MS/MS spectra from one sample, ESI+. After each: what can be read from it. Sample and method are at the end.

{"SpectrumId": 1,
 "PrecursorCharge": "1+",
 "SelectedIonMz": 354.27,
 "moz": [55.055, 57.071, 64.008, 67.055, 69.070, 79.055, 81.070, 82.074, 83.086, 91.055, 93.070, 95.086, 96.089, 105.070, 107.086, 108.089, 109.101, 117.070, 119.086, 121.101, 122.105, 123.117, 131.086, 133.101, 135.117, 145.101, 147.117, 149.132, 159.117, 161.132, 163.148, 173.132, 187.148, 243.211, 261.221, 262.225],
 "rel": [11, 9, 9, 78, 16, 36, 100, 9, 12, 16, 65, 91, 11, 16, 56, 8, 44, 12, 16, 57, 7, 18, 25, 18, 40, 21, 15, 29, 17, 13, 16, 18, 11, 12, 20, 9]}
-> Ion formula probably C21H37O4+. What was isolated is the M+1 isotope of that ion. RT = 6.7 min

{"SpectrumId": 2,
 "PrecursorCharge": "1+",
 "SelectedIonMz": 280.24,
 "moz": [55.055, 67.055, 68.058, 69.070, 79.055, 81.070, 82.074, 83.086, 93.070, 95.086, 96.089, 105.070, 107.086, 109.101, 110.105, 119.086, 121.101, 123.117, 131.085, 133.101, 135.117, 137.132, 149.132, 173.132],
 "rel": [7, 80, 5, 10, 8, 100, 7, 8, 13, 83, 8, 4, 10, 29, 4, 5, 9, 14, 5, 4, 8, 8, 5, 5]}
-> Low-mass fragments fit 149.132 C11H17+, 137.132 C10H17+, 123.117 C9H15+, 109.101 C8H13+, 107.086 C8H11+, 95.086 C7H11+, 93.070 C7H9+, 83.086 C6H11+, 81.070 C6H9+, 79.055 C6H7+, 69.070 C5H9+, 67.055 C5H7+, 55.055 C4H7+. RT = 6.7 min

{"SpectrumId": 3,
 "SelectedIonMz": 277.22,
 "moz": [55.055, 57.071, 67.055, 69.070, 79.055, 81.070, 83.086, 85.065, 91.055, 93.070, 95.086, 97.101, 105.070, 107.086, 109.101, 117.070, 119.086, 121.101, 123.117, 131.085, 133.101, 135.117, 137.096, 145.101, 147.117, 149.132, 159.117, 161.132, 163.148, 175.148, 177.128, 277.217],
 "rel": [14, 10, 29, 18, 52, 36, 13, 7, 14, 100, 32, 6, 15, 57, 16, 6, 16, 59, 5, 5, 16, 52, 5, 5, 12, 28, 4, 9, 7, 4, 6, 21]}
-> Low-mass fragments fit 69.070 C5H9+, 67.055 C5H7+, 57.071 C4H9+, 55.055 C4H7+. RT = 6.7 min

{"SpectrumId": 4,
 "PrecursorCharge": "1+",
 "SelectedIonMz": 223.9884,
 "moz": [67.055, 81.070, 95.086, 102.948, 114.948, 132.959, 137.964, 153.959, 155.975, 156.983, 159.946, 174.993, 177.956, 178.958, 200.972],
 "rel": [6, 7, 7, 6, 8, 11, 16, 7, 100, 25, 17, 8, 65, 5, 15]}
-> Reads as inorganic or metal-containing ion. RT = 6.7 min

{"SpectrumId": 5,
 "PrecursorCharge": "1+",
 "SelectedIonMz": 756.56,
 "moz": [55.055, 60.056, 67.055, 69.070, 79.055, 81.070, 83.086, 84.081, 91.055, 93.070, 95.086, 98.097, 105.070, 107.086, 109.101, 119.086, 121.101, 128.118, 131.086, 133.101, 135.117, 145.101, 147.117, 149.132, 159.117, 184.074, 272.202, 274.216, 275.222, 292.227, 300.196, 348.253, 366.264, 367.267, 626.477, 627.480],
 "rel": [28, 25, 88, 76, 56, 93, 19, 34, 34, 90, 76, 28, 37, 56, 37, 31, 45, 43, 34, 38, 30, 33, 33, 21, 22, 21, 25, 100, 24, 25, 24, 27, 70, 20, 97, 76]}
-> Low-mass fragments fit 159.117 C12H15+, 149.132 C11H17+, 147.117 C11H15+, 145.101 C11H13+, 131.086 C10H11+, 128.118 C6H14N3+, 119.086 C9H11+, 109.101 C8H13+, 107.086 C8H11+, 105.070 C8H9+, 98.097 C6H12N+, 95.086 C7H11+, 93.070 C7H9+, 91.055 C7H7+, 84.081 C5H10N+, 83.086 C6H11+, 81.070 C6H9+, 79.055 C6H7+, 69.070 C5H9+, 67.055 C5H7+, 55.055 C4H7+. RT = 6.7 min

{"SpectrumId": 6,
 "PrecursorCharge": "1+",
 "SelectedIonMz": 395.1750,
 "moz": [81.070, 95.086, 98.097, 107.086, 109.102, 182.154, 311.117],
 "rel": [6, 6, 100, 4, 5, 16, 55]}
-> Low-mass fragments fit 98.097 C6H12N+, 95.086 C7H11+, 81.070 C6H9+. RT = 6.7 min

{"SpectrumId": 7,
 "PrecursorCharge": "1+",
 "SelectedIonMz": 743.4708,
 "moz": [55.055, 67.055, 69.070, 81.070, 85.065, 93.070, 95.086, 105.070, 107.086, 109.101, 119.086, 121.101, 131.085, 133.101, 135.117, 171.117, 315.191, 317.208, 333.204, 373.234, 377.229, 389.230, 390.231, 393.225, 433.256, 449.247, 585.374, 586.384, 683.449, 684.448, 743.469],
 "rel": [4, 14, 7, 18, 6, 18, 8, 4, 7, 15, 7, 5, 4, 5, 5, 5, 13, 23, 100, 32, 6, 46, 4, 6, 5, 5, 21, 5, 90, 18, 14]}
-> Low-mass fragments fit 171.117 C13H15+, 119.086 C9H11+, 109.101 C8H13+, 107.086 C8H11+, 95.086 C7H11+, 93.070 C7H9+, 85.065 C5H9O+, 81.070 C6H9+, 69.070 C5H9+, 67.055 C5H7+. RT = 6.7 min

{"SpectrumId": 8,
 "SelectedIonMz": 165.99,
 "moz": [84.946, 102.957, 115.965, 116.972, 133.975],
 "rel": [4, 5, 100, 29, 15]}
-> Reads as inorganic or metal-containing ion. RT = 6.8 min

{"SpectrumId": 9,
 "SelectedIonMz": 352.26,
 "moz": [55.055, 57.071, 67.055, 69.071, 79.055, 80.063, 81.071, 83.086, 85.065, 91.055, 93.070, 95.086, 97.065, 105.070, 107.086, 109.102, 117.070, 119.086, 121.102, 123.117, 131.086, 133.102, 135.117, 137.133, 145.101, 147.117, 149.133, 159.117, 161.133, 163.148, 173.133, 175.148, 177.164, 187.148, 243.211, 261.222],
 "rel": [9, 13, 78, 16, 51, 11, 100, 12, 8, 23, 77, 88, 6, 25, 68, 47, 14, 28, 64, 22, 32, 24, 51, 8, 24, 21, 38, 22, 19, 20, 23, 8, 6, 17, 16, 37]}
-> Low-mass fragments fit 173.133 C13H17+, 163.148 C12H19+, 161.133 C12H17+, 159.117 C12H15+, 149.133 C11H17+, 147.117 C11H15+, 145.101 C11H13+, 137.133 C10H17+, 131.086 C10H11+, 123.117 C9H15+, 119.086 C9H11+, 117.070 C9H9+, 109.102 C8H13+, 107.086 C8H11+, 105.070 C8H9+, 97.065 C6H9O+, 95.086 C7H11+, 93.070 C7H9+, 91.055 C7H7+, 85.065 C5H9O+, 83.086 C6H11+, 81.071 C6H9+, 79.055 C6H7+, 69.071 C5H9+, 67.055 C5H7+, 57.071 C4H9+, 55.055 C4H7+. RT = 6.8 min

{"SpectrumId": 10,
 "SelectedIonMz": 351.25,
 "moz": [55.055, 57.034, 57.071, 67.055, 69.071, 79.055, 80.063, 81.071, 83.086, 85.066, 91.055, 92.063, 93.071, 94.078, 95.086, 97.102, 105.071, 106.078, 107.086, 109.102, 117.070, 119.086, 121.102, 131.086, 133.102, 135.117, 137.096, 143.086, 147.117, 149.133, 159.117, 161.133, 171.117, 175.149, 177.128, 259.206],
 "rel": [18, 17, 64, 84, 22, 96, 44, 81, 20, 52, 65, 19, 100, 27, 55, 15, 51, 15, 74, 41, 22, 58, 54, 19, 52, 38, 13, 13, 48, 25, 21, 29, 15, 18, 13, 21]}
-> Low-mass fragments fit 149.133 C11H17+, 147.117 C11H15+, 143.086 C11H11+, 137.096 C9H13O+, 131.086 C10H11+, 119.086 C9H11+, 117.070 C9H9+, 109.102 C8H13+, 107.086 C8H11+, 105.071 C8H9+, 97.102 C7H13+, 95.086 C7H11+, 93.071 C7H9+, 91.055 C7H7+, 85.066 C5H9O+, 83.086 C6H11+, 81.071 C6H9+, 79.055 C6H7+, 69.071 C5H9+, 67.055 C5H7+, 57.071 C4H9+, 57.034 C3H5O+, 55.055 C4H7+. RT = 6.8 min

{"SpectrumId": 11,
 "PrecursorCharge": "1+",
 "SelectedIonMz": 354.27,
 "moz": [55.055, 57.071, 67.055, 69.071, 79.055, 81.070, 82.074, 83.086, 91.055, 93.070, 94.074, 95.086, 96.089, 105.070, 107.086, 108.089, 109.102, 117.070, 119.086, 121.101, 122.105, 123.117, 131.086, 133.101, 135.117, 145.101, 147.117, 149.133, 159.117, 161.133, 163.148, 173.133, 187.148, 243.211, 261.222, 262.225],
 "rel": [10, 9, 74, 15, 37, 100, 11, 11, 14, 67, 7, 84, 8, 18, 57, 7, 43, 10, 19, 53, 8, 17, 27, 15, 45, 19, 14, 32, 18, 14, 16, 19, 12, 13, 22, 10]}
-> A weak lead: MG 18:3, C21H36O4, [M+H]+. What was isolated is the M+1 isotope of that ion. RT = 6.8 min

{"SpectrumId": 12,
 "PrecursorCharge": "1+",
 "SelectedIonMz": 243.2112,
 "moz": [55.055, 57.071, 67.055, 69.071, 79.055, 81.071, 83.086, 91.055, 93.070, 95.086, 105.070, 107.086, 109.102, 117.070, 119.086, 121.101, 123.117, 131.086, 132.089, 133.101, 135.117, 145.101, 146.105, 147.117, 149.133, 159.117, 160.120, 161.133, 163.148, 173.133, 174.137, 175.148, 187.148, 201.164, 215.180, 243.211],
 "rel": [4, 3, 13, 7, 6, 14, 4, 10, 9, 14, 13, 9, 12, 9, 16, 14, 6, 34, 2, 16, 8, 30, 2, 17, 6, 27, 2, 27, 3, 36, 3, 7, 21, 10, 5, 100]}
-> Low-mass fragments fit 173.133 C13H17+, 163.148 C12H19+, 161.133 C12H17+, 159.117 C12H15+, 149.133 C11H17+, 147.117 C11H15+, 145.101 C11H13+, 131.086 C10H11+, 123.117 C9H15+, 119.086 C9H11+, 117.070 C9H9+, 109.102 C8H13+, 107.086 C8H11+, 105.070 C8H9+, 95.086 C7H11+, 93.070 C7H9+, 91.055 C7H7+, 83.086 C6H11+, 81.071 C6H9+, 79.055 C6H7+, 69.071 C5H9+, 67.055 C5H7+, 57.071 C4H9+, 55.055 C4H7+. RT = 6.8 min

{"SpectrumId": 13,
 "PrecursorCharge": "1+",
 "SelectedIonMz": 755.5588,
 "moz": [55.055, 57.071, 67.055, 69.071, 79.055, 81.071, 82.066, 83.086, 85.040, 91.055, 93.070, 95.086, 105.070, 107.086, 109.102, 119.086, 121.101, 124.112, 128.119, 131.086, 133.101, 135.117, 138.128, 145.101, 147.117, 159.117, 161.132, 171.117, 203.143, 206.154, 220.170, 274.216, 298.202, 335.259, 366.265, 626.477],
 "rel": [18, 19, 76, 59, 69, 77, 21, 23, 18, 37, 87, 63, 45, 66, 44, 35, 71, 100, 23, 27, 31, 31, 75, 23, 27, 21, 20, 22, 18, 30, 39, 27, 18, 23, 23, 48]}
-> Low-mass fragments fit 171.117 C13H15+, 161.132 C12H17+, 159.117 C12H15+, 147.117 C11H15+, 145.101 C11H13+, 138.128 C9H16N+, 131.086 C10H11+, 124.112 C8H14N+, 119.086 C9H11+, 109.102 C8H13+, 107.086 C8H11+, 105.070 C8H9+, 95.086 C7H11+, 93.070 C7H9+, 91.055 C7H7+, 85.040 C3H5N2O+, 83.086 C6H11+, 82.066 C5H8N+, 81.071 C6H9+, 79.055 C6H7+, 69.071 C5H9+, 67.055 C5H7+, 57.071 C4H9+, 55.055 C4H7+. RT = 6.8 min

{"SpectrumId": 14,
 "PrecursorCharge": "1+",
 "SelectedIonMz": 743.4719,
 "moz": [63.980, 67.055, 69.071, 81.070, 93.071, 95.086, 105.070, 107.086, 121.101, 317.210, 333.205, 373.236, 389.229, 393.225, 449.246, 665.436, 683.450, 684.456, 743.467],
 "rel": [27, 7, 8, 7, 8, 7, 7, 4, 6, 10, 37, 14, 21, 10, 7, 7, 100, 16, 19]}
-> Low-mass fragments fit 105.070 C8H9+, 95.086 C7H11+, 93.071 C7H9+, 81.070 C6H9+, 69.071 C5H9+, 67.055 C5H7+. RT = 6.8 min

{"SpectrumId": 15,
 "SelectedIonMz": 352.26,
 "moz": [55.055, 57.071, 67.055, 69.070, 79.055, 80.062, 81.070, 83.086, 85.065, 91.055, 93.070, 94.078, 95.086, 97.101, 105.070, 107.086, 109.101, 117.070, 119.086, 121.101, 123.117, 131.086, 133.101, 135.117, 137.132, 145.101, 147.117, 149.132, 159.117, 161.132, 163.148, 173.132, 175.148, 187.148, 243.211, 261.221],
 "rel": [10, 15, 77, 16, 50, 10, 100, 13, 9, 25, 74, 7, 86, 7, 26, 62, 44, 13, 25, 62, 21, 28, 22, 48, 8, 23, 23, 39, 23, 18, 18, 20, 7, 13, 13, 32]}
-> Low-mass fragments fit 173.132 C13H17+, 163.148 C12H19+, 161.132 C12H17+, 159.117 C12H15+, 149.132 C11H17+, 147.117 C11H15+, 145.101 C11H13+, 137.132 C10H17+, 131.086 C10H11+, 123.117 C9H15+, 119.086 C9H11+, 117.070 C9H9+, 109.101 C8H13+, 107.086 C8H11+, 105.070 C8H9+, 97.101 C7H13+, 95.086 C7H11+, 93.070 C7H9+, 91.055 C7H7+, 85.065 C5H9O+, 83.086 C6H11+, 81.070 C6H9+, 79.055 C6H7+, 69.070 C5H9+, 67.055 C5H7+, 57.071 C4H9+, 55.055 C4H7+. RT = 6.8 min

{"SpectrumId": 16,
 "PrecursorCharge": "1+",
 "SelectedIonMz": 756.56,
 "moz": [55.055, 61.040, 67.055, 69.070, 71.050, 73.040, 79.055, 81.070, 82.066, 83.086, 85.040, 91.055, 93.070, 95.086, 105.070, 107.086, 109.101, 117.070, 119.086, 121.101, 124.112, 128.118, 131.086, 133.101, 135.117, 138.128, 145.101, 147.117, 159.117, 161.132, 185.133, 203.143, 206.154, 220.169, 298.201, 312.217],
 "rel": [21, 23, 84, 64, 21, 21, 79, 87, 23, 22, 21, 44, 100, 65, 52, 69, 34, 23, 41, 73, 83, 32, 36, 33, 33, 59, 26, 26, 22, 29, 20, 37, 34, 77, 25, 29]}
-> Low-mass fragments fit 161.132 C12H17+, 159.117 C12H15+, 147.117 C11H15+, 145.101 C11H13+, 138.128 C9H16N+, 131.086 C10H11+, 128.118 C6H14N3+, 124.112 C8H14N+, 119.086 C9H11+, 117.070 C9H9+, 109.101 C8H13+, 107.086 C8H11+, 105.070 C8H9+, 95.086 C7H11+, 93.070 C7H9+, 91.055 C7H7+, 85.040 C3H5N2O+, 83.086 C6H11+, 82.066 C5H8N+, 81.070 C6H9+, 79.055 C6H7+, 73.040 C2H5N2O+, 71.050 C4H7O+, 69.070 C5H9+, 67.055 C5H7+, 55.055 C4H7+. RT = 6.8 min

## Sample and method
Sample origin: Euphorbiaceae
Acquired on: Q-Exactive Plus
Preparation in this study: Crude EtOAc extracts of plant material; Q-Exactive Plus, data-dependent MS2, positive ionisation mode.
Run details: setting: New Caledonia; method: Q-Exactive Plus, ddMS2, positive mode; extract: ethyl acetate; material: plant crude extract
Project: New Caledonian Euphorbiaceae part1
Repository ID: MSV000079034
